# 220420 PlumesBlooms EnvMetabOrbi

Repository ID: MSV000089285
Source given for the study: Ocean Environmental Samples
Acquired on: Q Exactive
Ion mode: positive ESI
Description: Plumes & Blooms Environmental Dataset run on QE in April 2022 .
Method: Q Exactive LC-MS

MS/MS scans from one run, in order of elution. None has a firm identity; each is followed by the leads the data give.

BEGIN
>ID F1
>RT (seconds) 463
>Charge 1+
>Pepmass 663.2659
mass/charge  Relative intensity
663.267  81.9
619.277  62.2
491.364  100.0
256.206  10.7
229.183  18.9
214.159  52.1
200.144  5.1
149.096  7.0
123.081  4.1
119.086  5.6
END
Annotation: Mass differences fit CO2 to 619.277. Fragments with one fitting formula: 149.096 C10H13O+, 119.086 C9H11+. No formula scored well. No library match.

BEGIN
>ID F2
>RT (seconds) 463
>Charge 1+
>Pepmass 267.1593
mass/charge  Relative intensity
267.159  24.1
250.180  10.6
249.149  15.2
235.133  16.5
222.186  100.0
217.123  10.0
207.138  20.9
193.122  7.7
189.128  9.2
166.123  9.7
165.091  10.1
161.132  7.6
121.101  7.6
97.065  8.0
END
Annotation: Ion formula C15H23O4+; adduct and structure open. Much of the strong signal is not assigned to this ion.

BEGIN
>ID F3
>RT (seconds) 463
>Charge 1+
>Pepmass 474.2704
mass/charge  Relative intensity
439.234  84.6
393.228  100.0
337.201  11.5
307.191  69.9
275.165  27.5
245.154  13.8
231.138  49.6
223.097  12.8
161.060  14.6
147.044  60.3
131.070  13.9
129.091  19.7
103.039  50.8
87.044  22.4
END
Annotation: Ion C23H40NO9+, likely [M+NH4]+ of C23H36O9; structure open.
Annotated peaks: 87.044 = C4H7O2+ | 103.039 = C4H7O3+ | 129.091 = C7H13O2+ | 131.070 = C6H11O3+ | 147.044 = C9H7O2+ | 161.060 = C10H9O2+ | 223.097 = C12H15O4+ | 231.138 = C15H19O2+ | 245.154 = C16H21O2+ | 307.191 = C18H27O4+ | 337.201 = C19H29O5+ | 393.228 = C22H33O6+ (loss of CH7NO3) | 439.234 = C23H35O8+ (loss of H2O + NH3)

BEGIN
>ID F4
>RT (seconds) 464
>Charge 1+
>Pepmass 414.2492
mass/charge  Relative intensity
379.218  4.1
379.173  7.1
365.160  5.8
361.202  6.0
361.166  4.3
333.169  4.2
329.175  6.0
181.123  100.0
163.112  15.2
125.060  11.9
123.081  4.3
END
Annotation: Ion C21H36NO7+, likely [M+NH4]+ of C21H32O7; structure open.
Annotated peaks: 123.081 = C8H11O+ | 125.060 = C7H9O2+ | 163.112 = C11H15O+ | 181.123 = C11H17O2+ | 329.175 = C20H25O4+ (loss of CH11NO3) | 333.169 = C19H25O5+ (loss of C2H11NO2) | 361.202 = C21H29O5+ (loss of 2 H2O + NH3)

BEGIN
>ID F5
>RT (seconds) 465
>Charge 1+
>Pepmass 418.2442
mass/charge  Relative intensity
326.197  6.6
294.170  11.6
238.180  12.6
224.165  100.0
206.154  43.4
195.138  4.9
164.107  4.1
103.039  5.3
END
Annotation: Tentative composition C20H36NO8+.
Annotated peaks: 103.039 = C4H7O3+ | 164.107 = C10H14NO+ | 195.138 = C12H19O2+ | 206.154 = C13H20NO+ | 224.165 = C13H22NO2+ | 238.180 = C14H24NO2+ | 326.197 = C17H28NO5+ (loss of C3H8O3)

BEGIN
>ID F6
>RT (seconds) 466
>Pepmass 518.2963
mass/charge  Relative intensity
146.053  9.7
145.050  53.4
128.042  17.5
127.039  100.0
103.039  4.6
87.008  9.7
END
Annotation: Ion C25H44NO10+, likely [M+NH4]+ of C25H40O10; structure open. This scan alone may not settle the call.
Annotated peaks: 87.008 = C3H3O3+ | 103.039 = C4H7O3+ | 127.039 = C6H7O3+ | 145.050 = C6H9O4+

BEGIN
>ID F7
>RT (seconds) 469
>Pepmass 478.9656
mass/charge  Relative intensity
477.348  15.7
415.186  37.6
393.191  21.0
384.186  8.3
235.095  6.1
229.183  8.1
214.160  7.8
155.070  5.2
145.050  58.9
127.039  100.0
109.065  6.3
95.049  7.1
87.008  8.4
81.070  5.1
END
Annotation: Fragments with one fitting formula: 155.070 C8H11O3+, 145.050 C6H9O4+, 127.039 C6H7O3+, 109.065 C7H9O+, 95.049 C6H7O+, 87.008 C3H3O3+, 81.070 C6H9+. No formula scored well. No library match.

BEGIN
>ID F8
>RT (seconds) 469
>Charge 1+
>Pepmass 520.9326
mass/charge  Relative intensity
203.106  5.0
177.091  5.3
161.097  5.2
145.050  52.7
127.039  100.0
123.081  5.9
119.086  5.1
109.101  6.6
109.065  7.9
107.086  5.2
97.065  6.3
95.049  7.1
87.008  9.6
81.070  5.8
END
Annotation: Fragments with one fitting formula: 145.050 C6H9O4+, 127.039 C6H7O3+, 123.081 C8H11O+, 119.086 C9H11+, 109.101 C8H13+, 109.065 C7H9O+, 107.086 C8H11+, 97.065 C6H9O+, 95.049 C6H7O+, 87.008 C3H3O3+, 81.070 C6H9+. No formula scored well. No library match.
